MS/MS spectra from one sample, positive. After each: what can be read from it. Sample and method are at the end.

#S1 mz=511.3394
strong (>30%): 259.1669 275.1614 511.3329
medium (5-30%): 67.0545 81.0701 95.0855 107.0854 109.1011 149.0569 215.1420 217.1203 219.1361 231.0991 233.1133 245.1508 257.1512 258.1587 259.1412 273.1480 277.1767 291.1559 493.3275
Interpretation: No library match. No confident formula. Low-mass fragments fit 109.1011 C8H13+, 107.0854 C8H11+, 95.0855 C7H11+, 81.0701 C6H9+, 67.0545 C5H7+. Retention time: 8.0 min.

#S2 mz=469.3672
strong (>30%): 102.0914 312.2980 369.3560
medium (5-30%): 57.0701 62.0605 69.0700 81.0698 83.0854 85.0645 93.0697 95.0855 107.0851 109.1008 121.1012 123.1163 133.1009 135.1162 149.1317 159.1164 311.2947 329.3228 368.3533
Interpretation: Best ion formula, uncertain: C31H49O3+. Retention time: 8.1 min.

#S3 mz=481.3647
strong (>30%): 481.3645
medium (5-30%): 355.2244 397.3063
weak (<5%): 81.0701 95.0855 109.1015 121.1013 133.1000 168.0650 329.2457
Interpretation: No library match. Ranked ion formulas (unconfirmed): C30H50NaO3+, score 0.12. Low-mass fragments fit 168.0650 C8H10NO3+, 109.1015 C8H13+, 95.0855 C7H11+, 81.0701 C6H9+. Retention time: 7.9 min.

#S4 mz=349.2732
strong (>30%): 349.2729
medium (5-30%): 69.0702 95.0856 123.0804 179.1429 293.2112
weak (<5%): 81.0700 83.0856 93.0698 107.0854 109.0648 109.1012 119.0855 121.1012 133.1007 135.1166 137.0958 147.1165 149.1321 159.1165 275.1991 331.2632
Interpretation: Ion formula C22H37O3+; adduct and structure open. A better scan would help confirm this. Confidence 0.93. Retention time: 8.0 min.
Ranked candidates for C22H36O3 [M+H]+: CCCC=Cc1oc(CCCCCCCCCCC(=O)O)c(C)c1C, p=0.30 | something else, p=0.70
Fragment ions: 349.2729 C22H37O3+ precursor | 331.2632 C22H35O2+ (loss of H2O) | 293.2112 C18H29O3+ (loss of C4H8) | 179.1429 C12H19O+ | 149.1321 C11H17+ | 137.0958 C9H13O+ | 123.0804 C8H11O+ | 119.0855 C9H11+ | 109.1012 C8H13+ | 109.0648 C7H9O+ | 107.0854 C8H11+ | 95.0856 C7H11+ | 93.0698 C7H9+ | 83.0856 C6H11+ | 81.0700 C6H9+ | 69.0702 C5H9+

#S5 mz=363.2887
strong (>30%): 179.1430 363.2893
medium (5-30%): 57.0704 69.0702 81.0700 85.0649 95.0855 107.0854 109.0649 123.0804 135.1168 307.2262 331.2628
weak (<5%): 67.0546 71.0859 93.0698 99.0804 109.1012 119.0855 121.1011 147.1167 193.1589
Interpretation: Tentatively methyl 11-(3,4-dimethyl-5-pentylfuran-2-yl)undec-10-enoate, CCCCCc1oc(C=CCCCCCCCCC(=O)OC)c(C)c1C or a related isomer (C23H38O3, [M+H]+). Confidence 0.56. Retention time: 8.0 min.
Ranked candidates for C23H38O3 [M+H]+: methyl 11-(3,4-dimethyl-5-pentylfuran-2-yl)undec-10-enoate, CCCCCc1oc(C=CCCCCCCCCC(=O)OC)c(C)c1C, p=0.56 | something else, p=0.44
Fragment ions: 363.2893 C23H39O3+ precursor | 331.2628 C22H35O2+ (loss of CH4O) | 307.2262 C19H31O3+ (loss of C4H8) | 193.1589 C13H21O+ | 179.1430 C12H19O+ | 123.0804 C8H11O+ | 119.0855 C9H11+ | 109.1012 C8H13+ | 109.0649 C7H9O+ | 107.0854 C8H11+ | 99.0804 C6H11O+ | 95.0855 C7H11+ | 93.0698 C7H9+ | 85.0649 C5H9O+ | 81.0700 C6H9+ | 71.0859 C5H11+ | 69.0702 C5H9+ | 67.0546 C5H7+ | 57.0704 C4H9+

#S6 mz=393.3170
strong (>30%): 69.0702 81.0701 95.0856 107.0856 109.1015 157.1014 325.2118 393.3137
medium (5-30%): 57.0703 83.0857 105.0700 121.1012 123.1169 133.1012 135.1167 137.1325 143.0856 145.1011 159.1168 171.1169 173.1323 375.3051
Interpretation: Best ion formula, uncertain: C28H41O+. Confidence 0.54. Retention time: 7.9 min.
Fragment ions: 393.3137 C28H41O+ precursor | 375.3051 C28H39+ (loss of H2O) | 173.1323 C13H17+ | 171.1169 C13H15+ | 157.1014 C12H13+ | 143.0856 C11H11+ | 137.1325 C10H17+ | 109.1015 C8H13+ | 107.0856 C8H11+ | 105.0700 C8H9+ | 95.0856 C7H11+ | 83.0857 C6H11+ | 81.0701 C6H9+ | 69.0702 C5H9+ | 57.0703 C4H9+

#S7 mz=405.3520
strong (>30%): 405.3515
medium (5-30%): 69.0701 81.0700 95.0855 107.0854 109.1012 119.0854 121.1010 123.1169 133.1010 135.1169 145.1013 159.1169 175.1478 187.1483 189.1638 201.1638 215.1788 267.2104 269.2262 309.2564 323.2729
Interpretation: Best ion formula, uncertain: C30H45+. Confidence 0.84. Retention time: 8.2 min.
Fragment ions: 405.3515 C30H45+ precursor | 323.2729 C24H35+ (loss of C6H10) | 269.2262 C20H29+ | 267.2104 C20H27+ | 215.1788 C16H23+ | 201.1638 C15H21+ | 189.1638 C14H21+ | 187.1483 C14H19+ | 175.1478 C13H19+ | 119.0854 C9H11+ | 109.1012 C8H13+ | 107.0854 C8H11+ | 95.0855 C7H11+ | 81.0700 C6H9+ | 69.0701 C5H9+

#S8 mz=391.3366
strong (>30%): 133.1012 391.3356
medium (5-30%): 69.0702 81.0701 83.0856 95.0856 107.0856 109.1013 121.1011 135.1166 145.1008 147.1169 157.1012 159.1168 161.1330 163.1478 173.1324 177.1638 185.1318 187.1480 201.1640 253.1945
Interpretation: Best ion formula, uncertain: C29H43+. Confidence 0.74. Retention time: 8.0 min.
Fragment ions: 391.3356 C29H43+ precursor | 253.1945 C19H25+ | 201.1640 C15H21+ | 187.1480 C14H19+ | 185.1318 C14H17+ | 177.1638 C13H21+ | 173.1324 C13H17+ | 163.1478 C12H19+ | 157.1012 C12H13+ | 109.1013 C8H13+ | 107.0856 C8H11+ | 95.0856 C7H11+ | 83.0856 C6H11+ | 81.0701 C6H9+ | 69.0702 C5H9+

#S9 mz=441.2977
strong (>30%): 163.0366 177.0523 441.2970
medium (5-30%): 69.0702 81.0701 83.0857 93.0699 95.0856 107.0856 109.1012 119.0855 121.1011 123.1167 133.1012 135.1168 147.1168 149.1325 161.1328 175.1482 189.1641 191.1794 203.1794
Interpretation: Best ion formula, uncertain: C26H42NaO4+. Confidence 0.84. Retention time: 7.9 min.
Ranked candidates for C26H42O4 [M+Na]+: Maxacalcitol, C=C1C(=CC=C2CCCC3(C)C2CCC3C(C)OCCC(C)(C)O)CC(O)CC1O, p=0.11 | something else, p=0.89
Fragment ions: 441.2970 C26H42NaO4+ precursor | 203.1794 C15H23+ | 191.1794 C14H23+ | 189.1641 C14H21+ | 177.0523 C8H10NaO3+ | 175.1482 C13H19+ | 163.0366 C7H8NaO3+ | 149.1325 C11H17+ | 119.0855 C9H11+ | 109.1012 C8H13+ | 107.0856 C8H11+ | 95.0856 C7H11+ | 93.0699 C7H9+ | 83.0857 C6H11+ | 81.0701 C6H9+ | 69.0702 C5H9+

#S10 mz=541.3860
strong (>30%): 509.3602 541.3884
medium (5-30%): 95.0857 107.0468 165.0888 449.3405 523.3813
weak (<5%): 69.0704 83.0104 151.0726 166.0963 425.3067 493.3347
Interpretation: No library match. Ranked ion formulas (unconfirmed): C32H54NaO5+, score 0.41. Neutral losses: CH4O to 509.3602. Low-mass fragments fit 95.0857 C7H11+. Retention time: 8.1 min.

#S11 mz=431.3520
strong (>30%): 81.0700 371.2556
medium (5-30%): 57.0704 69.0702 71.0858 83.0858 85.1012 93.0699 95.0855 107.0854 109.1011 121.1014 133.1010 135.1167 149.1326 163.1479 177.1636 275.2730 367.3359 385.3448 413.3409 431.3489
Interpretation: Ion formula C28H47O3+; adduct and structure open. Confidence 1.00. Retention time: 8.1 min.
Fragment ions: 431.3489 C28H47O3+ precursor | 413.3409 C28H45O2+ (loss of H2O) | 367.3359 C27H43+ (loss of CH2O2 + H2O) | 275.2730 C20H35+ | 177.1636 C13H21+ | 163.1479 C12H19+ | 149.1326 C11H17+ | 109.1011 C8H13+ | 107.0854 C8H11+ | 95.0855 C7H11+ | 93.0699 C7H9+ | 85.1012 C6H13+ | 83.0858 C6H11+ | 81.0700 C6H9+ | 71.0858 C5H11+ | 69.0702 C5H9+ | 57.0704 C4H9+

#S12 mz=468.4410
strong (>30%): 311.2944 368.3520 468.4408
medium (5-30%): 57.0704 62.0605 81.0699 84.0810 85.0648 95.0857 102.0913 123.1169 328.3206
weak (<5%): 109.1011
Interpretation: Likely CCCCCCCCCCCCCCCCCC(=O)OCCN1C(C)(C)CC(O)CC1(C)C or a close isomer (C29H57NO3, [M+H]+). Confidence 0.72. Retention time: 8.1 min.
Ranked candidates for C29H57NO3 [M+H]+: CCCCCCCCCCCCCCCCCC(=O)OCCN1C(C)(C)CC(O)CC1(C)C, p=0.72 | something else, p=0.28
Fragment ions: 468.4408 C29H58NO3+ precursor | 368.3520 C23H46NO2+ | 328.3206 C20H42NO2+ | 311.2944 C20H39O2+ | 109.1011 C8H13+ | 102.0913 C5H12NO+ | 95.0857 C7H11+ | 85.0648 C5H9O+ | 84.0810 C5H10N+ | 81.0699 C6H9+ | 62.0605 C2H8NO+ | 57.0704 C4H9+

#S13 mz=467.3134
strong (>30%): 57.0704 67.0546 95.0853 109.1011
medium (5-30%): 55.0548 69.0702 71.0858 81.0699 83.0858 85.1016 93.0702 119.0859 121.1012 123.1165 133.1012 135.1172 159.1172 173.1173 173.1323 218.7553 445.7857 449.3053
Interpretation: Best ion formula, uncertain: C28H44NaO4+. Confidence 0.63. Retention time: 7.9 min.
Fragment ions: 173.1323 C13H17+ | 173.1173 C9H17O3+ | 119.0859 C9H11+ | 109.1011 C8H13+ | 95.0853 C7H11+ | 93.0702 C7H9+ | 85.1016 C6H13+ | 83.0858 C6H11+ | 81.0699 C6H9+ | 71.0858 C5H11+ | 69.0702 C5H9+ | 67.0546 C5H7+ | 57.0704 C4H9+ | 55.0548 C4H7+

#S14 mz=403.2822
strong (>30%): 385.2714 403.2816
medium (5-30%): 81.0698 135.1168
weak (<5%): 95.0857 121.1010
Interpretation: Ion C23H40NaO4+, likely [M+Na]+ of C23H40O4; structure open. Confidence 0.88. Retention time: 8.0 min.
Fragment ions: 403.2816 C23H40NaO4+ precursor | 385.2714 C23H38NaO3+ (loss of H2O) | 95.0857 C7H11+ | 81.0698 C6H9+

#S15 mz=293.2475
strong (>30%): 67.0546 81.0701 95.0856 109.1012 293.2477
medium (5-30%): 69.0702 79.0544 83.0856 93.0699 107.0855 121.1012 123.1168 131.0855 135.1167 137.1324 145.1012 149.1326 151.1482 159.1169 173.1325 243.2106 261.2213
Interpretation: A weak lead: FA 18:3 methyl ester, C19H32O2, [M+H]+. Confidence 0.59. Retention time: 8.0 min.
Fragment ions: 293.2477 C19H33O2+ precursor | 261.2213 C18H29O+ (loss of CH4O) | 243.2106 C18H27+ (loss of CH6O2) | 151.1482 C11H19+ | 149.1326 C11H17+ | 137.1324 C10H17+ | 109.1012 C8H13+ | 107.0855 C8H11+ | 95.0856 C7H11+ | 93.0699 C7H9+ | 83.0856 C6H11+ | 81.0701 C6H9+ | 79.0544 C6H7+ | 69.0702 C5H9+ | 67.0546 C5H7+

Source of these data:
Source given for the study: environmental samples
Mass spectrometer: Q Exactive
Method: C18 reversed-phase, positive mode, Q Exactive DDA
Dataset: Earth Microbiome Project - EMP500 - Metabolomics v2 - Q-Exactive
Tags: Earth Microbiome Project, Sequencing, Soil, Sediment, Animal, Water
